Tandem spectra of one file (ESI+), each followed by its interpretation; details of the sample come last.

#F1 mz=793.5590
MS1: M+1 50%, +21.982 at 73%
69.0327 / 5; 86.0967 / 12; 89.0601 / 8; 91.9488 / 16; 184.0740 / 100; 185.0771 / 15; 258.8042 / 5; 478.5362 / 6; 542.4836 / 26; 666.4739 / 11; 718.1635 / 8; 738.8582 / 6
Low-mass fragments fit 89.0601 C4H9O2+, 86.0967 C5H12N+. It comes off at 427 s. CE 27.5.

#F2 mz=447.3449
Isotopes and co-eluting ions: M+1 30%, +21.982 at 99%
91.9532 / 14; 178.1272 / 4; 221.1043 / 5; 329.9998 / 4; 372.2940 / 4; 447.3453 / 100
Best ion formula, uncertain: C28H47O4+. This ion alone may not settle the call. It comes off at 409 s. CE 27.5.

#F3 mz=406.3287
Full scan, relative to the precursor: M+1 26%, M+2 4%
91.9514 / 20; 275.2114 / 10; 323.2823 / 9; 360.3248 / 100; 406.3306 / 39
Best ion formula, uncertain: C23H45NNaO3+. This ion alone may not settle the call. Confidence 0.80. It comes off at 272 s. CE 27.5.
Annotated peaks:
- m/z 360.3248 C22H43NNaO+ (loss of CH2O2)
- m/z 406.3306 C23H45NNaO3+ (precursor)

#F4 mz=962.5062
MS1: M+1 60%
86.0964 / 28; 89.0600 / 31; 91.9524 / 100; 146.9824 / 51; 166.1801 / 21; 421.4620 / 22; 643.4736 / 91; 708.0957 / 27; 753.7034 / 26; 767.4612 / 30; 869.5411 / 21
Low-mass fragments fit 89.0600 C4H9O2+, 86.0964 C5H12N+. Often a marker: 89.0600 (polyethylene glycol unit), 86.0964 (leucine or isoleucine immonium); isomers are possible. It comes off at 430 s. CE 27.5.

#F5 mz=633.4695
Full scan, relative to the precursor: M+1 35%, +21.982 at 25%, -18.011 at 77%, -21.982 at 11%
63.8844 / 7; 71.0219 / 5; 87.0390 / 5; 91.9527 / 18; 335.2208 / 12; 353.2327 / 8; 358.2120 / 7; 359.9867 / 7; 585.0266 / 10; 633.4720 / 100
Best ion formula, uncertain: C36H66NaO7+. This ion alone may not settle the call. It comes off at 286 s. CE 27.5.

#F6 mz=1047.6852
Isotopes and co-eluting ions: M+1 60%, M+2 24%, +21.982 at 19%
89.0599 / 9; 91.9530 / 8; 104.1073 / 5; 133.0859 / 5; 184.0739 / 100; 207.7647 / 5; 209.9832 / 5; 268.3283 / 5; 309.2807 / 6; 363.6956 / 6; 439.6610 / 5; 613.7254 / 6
Low-mass fragments fit 104.1073 C5H14NO+, 89.0599 C4H9O2+. It comes off at 268 s. CE 27.5.

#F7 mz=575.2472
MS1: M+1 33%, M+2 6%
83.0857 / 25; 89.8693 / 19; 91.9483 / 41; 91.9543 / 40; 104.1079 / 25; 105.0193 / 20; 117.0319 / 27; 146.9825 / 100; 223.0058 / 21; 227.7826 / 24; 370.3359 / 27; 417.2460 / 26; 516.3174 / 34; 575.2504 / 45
Low-mass fragments fit 105.0193 C3H5O4+, 104.1079 C5H14NO+, 83.0857 C6H11+. Often a marker: 104.1079 (choline); isomers are possible. It comes off at 275 s. CE 27.5.

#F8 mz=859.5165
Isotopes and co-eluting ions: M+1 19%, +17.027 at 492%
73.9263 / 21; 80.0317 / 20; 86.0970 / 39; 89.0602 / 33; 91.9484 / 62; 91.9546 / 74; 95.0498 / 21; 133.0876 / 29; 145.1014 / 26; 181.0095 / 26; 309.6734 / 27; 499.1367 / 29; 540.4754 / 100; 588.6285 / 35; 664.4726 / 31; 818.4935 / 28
Low-mass fragments fit 145.1014 C11H13+, 89.0602 C4H9O2+, 86.0970 C5H12N+. Often a marker: 89.0602 (polyethylene glycol unit), 86.0970 (leucine or isoleucine immonium); isomers are possible. It comes off at 436 s. CE 27.5.

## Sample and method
Organism: Mus musculus
Instrument: Thermo Q Exactive Orbitrap
Medium: control diet
Treatment: vehicle
Material: blood plasma
Sample: chromatography: Reversed phase; Thermo Acclaim C30 (150 x 2.1mm,3um); sample source: Plasma; diet: ctrl
Dataset: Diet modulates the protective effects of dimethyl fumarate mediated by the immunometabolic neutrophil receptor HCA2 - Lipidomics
